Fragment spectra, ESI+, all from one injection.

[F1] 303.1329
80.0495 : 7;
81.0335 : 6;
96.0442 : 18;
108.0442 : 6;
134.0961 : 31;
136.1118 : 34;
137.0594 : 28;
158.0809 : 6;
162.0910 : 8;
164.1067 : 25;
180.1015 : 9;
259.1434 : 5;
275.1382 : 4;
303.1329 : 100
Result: Losses from the precursor: CO to 275.1382, CO2 to 259.1434. Likely formula C16H18N2O4 ([M+H]+, ion C16H19N2O4+). This scan alone may not settle the call. Confidence 0.83. It comes off at 93 s.
Ranked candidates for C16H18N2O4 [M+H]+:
- Aspergillspin B, OCC(O)C(O)CC(O)c1nccc2c1[nH]c1ccccc12 0.49
- something else 0.51

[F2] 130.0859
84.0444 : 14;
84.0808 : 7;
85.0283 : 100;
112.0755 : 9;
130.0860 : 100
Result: Losses from the precursor: C2H7N to 85.0283, C2H6O to 84.0444. Assigned ions: 112.0755 C6H10NO+, 85.0283 C4H5O2+, 84.0444 C4H6NO+. Likely formula C6H11NO2 ([M+H]+, ion C6H12NO2+). Confidence 0.89. It comes off at 93 s.

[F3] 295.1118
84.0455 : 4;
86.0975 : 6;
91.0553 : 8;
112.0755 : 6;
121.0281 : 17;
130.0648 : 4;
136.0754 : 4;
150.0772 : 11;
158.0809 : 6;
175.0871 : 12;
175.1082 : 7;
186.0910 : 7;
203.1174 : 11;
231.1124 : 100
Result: Assigned ions: 231.1124 C13H15N2O2+, 121.0281 C7H5O2+. Likely formula C14H18N2O3S ([M+H]+, ion C14H19N2O3S+). Likely class: Carboxylic acids and derivatives. Confidence 0.86. It comes off at 93 s.

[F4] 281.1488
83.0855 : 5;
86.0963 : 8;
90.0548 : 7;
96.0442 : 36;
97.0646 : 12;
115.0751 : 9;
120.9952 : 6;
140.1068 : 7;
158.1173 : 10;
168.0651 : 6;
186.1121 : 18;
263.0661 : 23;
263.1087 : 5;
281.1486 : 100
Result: Fragments: 186.1121 C9H16NO3+, 158.1173 C8H16NO2+, 97.0646 C6H9O+, 96.0442 C5H6NO+. Best ion formula, uncertain: C14H21N2O4+. Confidence 0.57. It comes off at 94 s.

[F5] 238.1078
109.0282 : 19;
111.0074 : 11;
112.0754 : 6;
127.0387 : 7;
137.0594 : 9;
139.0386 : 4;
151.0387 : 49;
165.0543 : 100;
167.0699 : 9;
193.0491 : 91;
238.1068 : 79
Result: Losses from the precursor: C2H7N to 193.0491. Fragments: 193.0491 C10H9O4+, 165.0543 C9H9O3+, 151.0387 C8H7O3+. Best ion formula, uncertain: C12H16NO4+. Confidence 0.67. It comes off at 96 s.

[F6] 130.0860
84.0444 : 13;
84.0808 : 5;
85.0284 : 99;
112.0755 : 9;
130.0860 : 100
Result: Losses from the precursor: C2H7N to 85.0284, C2H6O to 84.0444. Main product ions: 85.0284 C4H5O2+, 84.0444 C4H6NO+. Likely formula C6H11NO2 ([M+H]+, ion C6H12NO2+). Confidence 0.89. It comes off at 99 s.

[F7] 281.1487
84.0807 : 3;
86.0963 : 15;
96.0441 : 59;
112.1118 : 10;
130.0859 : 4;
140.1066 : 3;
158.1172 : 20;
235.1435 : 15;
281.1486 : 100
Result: Losses from the precursor: CH2O2 to 235.1435. Peaks explained: 235.1435 C13H19N2O2+, 158.1172 C8H16NO2+, 96.0441 C5H6NO+. Tentatively 4-methyl-2-(2-pyridin-3-yloxypropanoylamino)pentanoic acid, CC(C)CC(NC(=O)C(C)Oc1cccnc1)C(=O)O or a related isomer (C14H20N2O4, [M+H]+). Likely class: Carboxylic acids and derivatives. Confidence 0.51. It comes off at 105 s.
Ranked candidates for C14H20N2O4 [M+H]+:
- 4-methyl-2-(2-pyridin-3-yloxypropanoylamino)pentanoic acid, CC(C)CC(NC(=O)C(C)Oc1cccnc1)C(=O)O 0.42
- 3-methyl-2-(2-pyridin-3-yloxypropanoylamino)pentanoic acid, CCC(C)C(NC(=O)C(C)Oc1cccnc1)C(=O)O 0.31
- something else 0.27

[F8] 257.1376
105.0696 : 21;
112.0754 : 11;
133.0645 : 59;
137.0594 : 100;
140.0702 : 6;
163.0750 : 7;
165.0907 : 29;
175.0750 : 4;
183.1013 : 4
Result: Main product ions: 165.0907 C10H13O2+, 137.0594 C8H9O2+, 133.0645 C9H9O+. Tentatively 2-[4-(3-Hydroxypropyl)-2-methoxyphenoxy]-1,3-propanediol, COc1cc(CCCO)ccc1OC(CO)CO (C13H20O5, [M+H]+). Likely class: Phenol ethers. Confidence 0.65. It comes off at 114 s.
Ranked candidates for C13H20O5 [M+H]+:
- 2-[4-(3-Hydroxypropyl)-2-methoxyphenoxy]-1,3-propanediol, COc1cc(CCCO)ccc1OC(CO)CO 0.65
- something else 0.35

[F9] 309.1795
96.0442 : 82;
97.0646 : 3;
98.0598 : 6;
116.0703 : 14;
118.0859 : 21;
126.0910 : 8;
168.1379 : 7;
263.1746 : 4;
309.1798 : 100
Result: Fragments: 168.1379 C10H18NO+, 126.0910 C7H12NO+, 118.0859 C5H12NO2+, 116.0703 C5H10NO2+, 98.0598 C5H8NO+, 96.0442 C5H6NO+. Best ion formula, uncertain: C16H25N2O4+. Confidence 0.69. It comes off at 117 s.

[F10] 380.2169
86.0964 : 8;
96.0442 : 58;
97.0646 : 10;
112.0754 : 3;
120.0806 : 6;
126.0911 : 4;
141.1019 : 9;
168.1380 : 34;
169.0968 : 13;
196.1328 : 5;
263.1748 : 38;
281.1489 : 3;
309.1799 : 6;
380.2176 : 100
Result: Assigned ions: 263.1748 C15H23N2O2+, 169.0968 C8H13N2O2+, 168.1380 C10H18NO+, 96.0442 C5H6NO+. Best ion formula, uncertain: C19H30N3O5+. Confidence 0.51. It comes off at 120 s.

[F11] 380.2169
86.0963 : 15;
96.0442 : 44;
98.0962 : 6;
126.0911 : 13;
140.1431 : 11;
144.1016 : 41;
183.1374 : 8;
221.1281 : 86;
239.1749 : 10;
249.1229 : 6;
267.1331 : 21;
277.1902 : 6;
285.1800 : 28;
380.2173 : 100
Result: Main product ions: 285.1800 C14H25N2O4+, 267.1331 C13H19N2O4+, 221.1281 C12H17N2O2+, 144.1016 C7H14NO2+, 96.0442 C5H6NO+, 86.0963 C5H12N+. Best ion formula, uncertain: C19H30N3O5+. Confidence 0.79. It comes off at 127 s.

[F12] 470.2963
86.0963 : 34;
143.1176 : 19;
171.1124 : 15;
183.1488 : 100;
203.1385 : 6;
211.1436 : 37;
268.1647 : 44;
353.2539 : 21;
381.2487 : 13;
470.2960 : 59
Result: Fragment formulas: 353.2539 C18H33N4O3+, 268.1647 C13H22N3O3+, 211.1436 C11H19N2O2+, 183.1488 C10H19N2O+, 143.1176 C7H15N2O+, 86.0963 C5H12N+. Tentatively CC(C)CC(NC(=O)CNC(=O)C(CC(C)C)NC(=O)C1CCCN1)C(=O)NC(C)C(=O)O or a related isomer (C22H39N5O6, [M+H]+). Confidence 0.51. It comes off at 141 s.
Ranked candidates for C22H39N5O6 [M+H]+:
- CC(C)CC(NC(=O)CNC(=O)C(CC(C)C)NC(=O)C1CCCN1)C(=O)NC(C)C(=O)O 0.31
- CCC(C)C(NC(=O)CNC(=O)C(CC(C)C)NC(=O)C1CCCN1)C(=O)NC(C)C(=O)O (in silico) 0.03
- something else 0.66

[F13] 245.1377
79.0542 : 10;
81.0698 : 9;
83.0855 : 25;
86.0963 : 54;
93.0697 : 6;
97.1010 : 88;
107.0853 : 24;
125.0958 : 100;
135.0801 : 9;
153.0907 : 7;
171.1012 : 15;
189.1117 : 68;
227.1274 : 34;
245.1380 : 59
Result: Losses from the precursor: H2O to 227.1274, C6H10O5 to 83.0855. By mass alone: 171.1012 C9H15O3+, 125.0958 C8H13O+, 107.0853 C8H11+, 97.1010 C7H13+, 86.0963 C5H12N+, 83.0855 C6H11+, 81.0698 C6H9+, 79.0542 C6H7+. It comes off at 145 s.

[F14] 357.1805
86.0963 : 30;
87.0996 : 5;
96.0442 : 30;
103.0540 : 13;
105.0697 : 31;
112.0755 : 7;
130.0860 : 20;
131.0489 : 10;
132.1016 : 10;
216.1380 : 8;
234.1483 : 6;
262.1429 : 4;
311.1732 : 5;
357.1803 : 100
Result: Likely formula C20H24N2O4 ([M+H]+, ion C20H25N2O4+). Likely class: Carboxylic acids and derivatives. This scan alone may not settle the call. Confidence 0.73. It comes off at 155 s.

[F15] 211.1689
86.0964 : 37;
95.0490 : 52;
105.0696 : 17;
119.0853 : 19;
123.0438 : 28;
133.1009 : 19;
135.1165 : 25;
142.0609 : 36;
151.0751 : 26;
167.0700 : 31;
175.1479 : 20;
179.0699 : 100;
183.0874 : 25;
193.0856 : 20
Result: Losses from the precursor: 2 H2O to 175.1479. By mass alone: 135.1165 C10H15+, 95.0490 C6H7O+. It comes off at 158 s.

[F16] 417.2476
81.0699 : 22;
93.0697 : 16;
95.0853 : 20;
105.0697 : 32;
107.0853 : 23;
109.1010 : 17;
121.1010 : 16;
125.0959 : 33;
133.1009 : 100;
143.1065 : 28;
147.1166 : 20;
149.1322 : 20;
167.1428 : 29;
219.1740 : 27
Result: Fragment formulas: 133.1009 C10H13+, 125.0959 C8H13O+. Likely formula C21H36O8 ([M+H]+, ion C21H37O8+). Confidence 0.80. It comes off at 163 s.

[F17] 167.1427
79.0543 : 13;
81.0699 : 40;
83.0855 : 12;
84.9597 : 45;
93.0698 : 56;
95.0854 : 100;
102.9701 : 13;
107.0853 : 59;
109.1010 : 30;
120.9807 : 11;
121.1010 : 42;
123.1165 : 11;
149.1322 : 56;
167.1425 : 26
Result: Losses from the precursor: H2O to 149.1322, C2H6O to 121.1010. Likely formula C11H18O ([M+H]+, ion C11H19O+). Confidence 0.80. It comes off at 163 s.

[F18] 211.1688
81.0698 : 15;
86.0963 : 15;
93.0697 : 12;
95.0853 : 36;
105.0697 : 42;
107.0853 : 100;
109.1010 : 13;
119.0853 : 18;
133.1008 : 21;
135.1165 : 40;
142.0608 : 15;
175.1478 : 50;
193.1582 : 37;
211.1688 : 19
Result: Losses from the precursor: H2O to 193.1582, 2 H2O to 175.1478. By mass alone: 135.1165 C10H15+, 109.1010 C8H13+, 107.0853 C8H11+, 95.0853 C7H11+, 93.0697 C7H9+, 81.0698 C6H9+. It comes off at 165 s.

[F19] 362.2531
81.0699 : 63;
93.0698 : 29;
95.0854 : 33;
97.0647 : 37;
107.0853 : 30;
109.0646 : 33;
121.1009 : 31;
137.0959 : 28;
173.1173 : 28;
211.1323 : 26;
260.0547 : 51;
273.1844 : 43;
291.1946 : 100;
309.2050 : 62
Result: Assigned ions: 309.2050 C18H29O4+, 291.1946 C18H27O3+, 273.1844 C18H25O2+, 109.0646 C7H9O+, 97.0647 C6H9O+, 81.0699 C6H9+. Tentatively delta14-9-PhytoF, CCC(O)C=CC(O)C1CC(O)C(CCCCCCCC(=O)O)O1 or a related isomer (C18H32O6, [M+NH4]+). Confidence 0.58. It comes off at 171 s.
Ranked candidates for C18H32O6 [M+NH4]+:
- delta14-10-PhytoF, CCC(O)C=CC1OC(C(O)CCCCCCCC(=O)O)CC1O 0.13
- delta14-9-PhytoF, CCC(O)C=CC(O)C1CC(O)C(CCCCCCCC(=O)O)O1 0.09
- delta10-13-PhytoF, CCC1OC(C(O)C=CC(O)CCCCCCCC(=O)O)CC1O 0.04
- FA 18:2+4O, CCC(O)C1CC(O)C(C=CC(O)CCCCCCCC(=O)O)O1 0.04
- something else 0.70

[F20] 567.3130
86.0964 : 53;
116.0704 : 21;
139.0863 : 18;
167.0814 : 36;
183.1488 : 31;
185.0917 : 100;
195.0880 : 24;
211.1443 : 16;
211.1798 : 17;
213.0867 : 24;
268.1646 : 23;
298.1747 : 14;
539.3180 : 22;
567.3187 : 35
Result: Losses from the precursor: CO to 539.3180. Best ion formula, uncertain: C26H43N6O8+. This scan alone may not settle the call. Confidence 0.76. It comes off at 172 s.

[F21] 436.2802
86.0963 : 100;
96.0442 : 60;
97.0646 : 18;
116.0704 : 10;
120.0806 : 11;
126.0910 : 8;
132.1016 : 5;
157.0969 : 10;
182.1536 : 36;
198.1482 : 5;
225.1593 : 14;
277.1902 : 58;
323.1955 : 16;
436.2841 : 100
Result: By mass alone: 157.0969 C7H13N2O2+, 126.0910 C7H12NO+, 120.0806 C8H10N+, 116.0704 C5H10NO2+, 97.0646 C6H9O+, 96.0442 C5H6NO+, 86.0963 C5H12N+. Formula candidates: C23H38N3O5+ (score 0.34, explains 100%). It comes off at 176 s.

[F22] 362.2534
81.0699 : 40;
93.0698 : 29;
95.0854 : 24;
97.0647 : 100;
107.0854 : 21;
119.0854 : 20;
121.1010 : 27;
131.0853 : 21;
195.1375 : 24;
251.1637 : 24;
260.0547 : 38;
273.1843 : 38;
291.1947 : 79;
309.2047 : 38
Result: Main product ions: 291.1947 C18H27O3+, 97.0647 C6H9O+. Tentatively delta14-9-PhytoF, CCC(O)C=CC(O)C1CC(O)C(CCCCCCCC(=O)O)O1 or a related isomer (C18H32O6, [M+NH4]+). Confidence 0.52. It comes off at 178 s.
Ranked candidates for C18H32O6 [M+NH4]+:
- delta10-13-PhytoF, CCC1OC(C(O)C=CC(O)CCCCCCCC(=O)O)CC1O 0.06
- delta14-10-PhytoF, CCC(O)C=CC1OC(C(O)CCCCCCCC(=O)O)CC1O 0.06
- delta14-9-PhytoF, CCC(O)C=CC(O)C1CC(O)C(CCCCCCCC(=O)O)O1 0.05
- FA 18:2+4O, CCC(O)C1CC(O)C(C=CC(O)CCCCCCCC(=O)O)O1 0.04
- something else 0.79

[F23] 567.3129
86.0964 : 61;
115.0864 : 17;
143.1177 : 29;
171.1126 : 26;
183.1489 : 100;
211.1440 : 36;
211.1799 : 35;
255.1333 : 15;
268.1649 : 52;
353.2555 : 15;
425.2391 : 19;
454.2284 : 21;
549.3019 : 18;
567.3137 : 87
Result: Losses from the precursor: H2O to 549.3019. Fragment formulas: 183.1489 C10H19N2O+, 86.0964 C5H12N+. Best ion formula, uncertain: C26H43N6O8+. Confidence 0.80. It comes off at 183 s.
Ranked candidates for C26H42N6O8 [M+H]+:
- CCC(C)C1NC(=O)C2CCCN2C(=O)C(CCC(=O)O)NC(=O)CNC(=O)C(CC(C)C)NC(=O)CNC1=O (in silico) 0.05
- CCC(C)C1NC(=O)CNC(=O)C(CC(C)C)NC(=O)C2CCCN2C(=O)CNC(=O)C(CCC(=O)O)NC1=O (in silico) 0.04
- CC(C)CC1NC(=O)C2CCCN2C(=O)C(CC(C)C)NC(=O)CNC(=O)C(CCC(=O)O)NC(=O)CNC1=O (in silico) 0.03
- something else 0.88

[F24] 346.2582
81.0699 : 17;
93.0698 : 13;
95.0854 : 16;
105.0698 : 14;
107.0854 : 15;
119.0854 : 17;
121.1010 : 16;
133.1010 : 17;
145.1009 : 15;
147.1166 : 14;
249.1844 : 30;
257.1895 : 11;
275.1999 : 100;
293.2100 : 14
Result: Peaks explained: 275.1999 C18H27O2+, 249.1844 C16H25O2+, 133.1010 C10H13+, 121.1010 C9H13+, 119.0854 C9H11+, 81.0699 C6H9+. Likely formula C18H32O5 ([M+NH4]+, ion C18H36NO5+). Likely class: Fatty Acyls. Confidence 0.90. It comes off at 183 s.

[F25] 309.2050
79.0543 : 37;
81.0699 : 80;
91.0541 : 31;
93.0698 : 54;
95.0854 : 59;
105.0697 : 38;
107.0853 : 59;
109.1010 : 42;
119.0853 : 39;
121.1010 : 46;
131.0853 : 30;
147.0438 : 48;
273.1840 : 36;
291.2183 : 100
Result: Losses from the precursor: 2 H2O to 273.1840. Peaks explained: 107.0853 C8H11+, 95.0854 C7H11+, 81.0699 C6H9+. Best ion formula, uncertain: C18H29O4+. Confidence 0.89. It comes off at 185 s.

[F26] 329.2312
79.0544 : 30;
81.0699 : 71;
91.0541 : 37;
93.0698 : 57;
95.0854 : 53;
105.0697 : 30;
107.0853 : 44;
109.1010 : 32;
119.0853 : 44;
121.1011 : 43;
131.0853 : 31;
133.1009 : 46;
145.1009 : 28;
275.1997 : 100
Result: Losses from the precursor: 3 H2O to 275.1997. Best ion formula, uncertain: C18H33O5+. Confidence 0.79. It comes off at 192 s.

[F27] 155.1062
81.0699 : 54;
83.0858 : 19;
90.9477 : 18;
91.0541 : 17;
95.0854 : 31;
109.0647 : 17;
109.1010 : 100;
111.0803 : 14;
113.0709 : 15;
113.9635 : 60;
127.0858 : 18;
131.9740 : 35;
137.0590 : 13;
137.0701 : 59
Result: Losses from the precursor: CH2O2 to 109.1010, C2H6O to 109.0647, C2H4O2 to 95.0854. Peaks explained: 109.1010 C8H13+, 81.0699 C6H9+. Likely formula C9H14O2 ([M+H]+, ion C9H15O2+). Confidence 0.81. It comes off at 213 s.
Ranked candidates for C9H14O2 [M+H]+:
- 4-Oxo-2-nonenal, CCCCCC(=O)C=CC=O 0.06
- 5-pentyl-3H-furan-2-one, CCCCCC1=CCC(=O)O1 0.06
- 2-propan-2-ylcyclohexane-1,4-dione, CC(C)C1CC(=O)CCC1=O 0.03
- something else 0.85

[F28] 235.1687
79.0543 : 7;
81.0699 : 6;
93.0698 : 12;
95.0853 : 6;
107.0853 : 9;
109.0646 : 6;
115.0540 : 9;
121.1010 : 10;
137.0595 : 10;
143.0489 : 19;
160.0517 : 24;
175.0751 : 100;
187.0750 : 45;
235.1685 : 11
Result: Fragment formulas: 121.1010 C9H13+, 93.0698 C7H9+. Ion formula C15H23O2+; adduct and structure open. Much of the strong signal is not assigned to this ion. It comes off at 218 s.

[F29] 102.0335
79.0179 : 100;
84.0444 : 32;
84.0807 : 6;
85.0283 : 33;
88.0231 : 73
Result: Best ion formula, uncertain: C7H4N+. This ion alone may not settle the call. Much of the strong signal is not assigned to this ion. It comes off at 227 s.

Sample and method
MS platform: Q Exactive
Material: tea stain extract
Extract: methanol-water (1:1)
Run type: standard
Method: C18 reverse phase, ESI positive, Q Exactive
Title: phase2 1000 teeth
MassIVE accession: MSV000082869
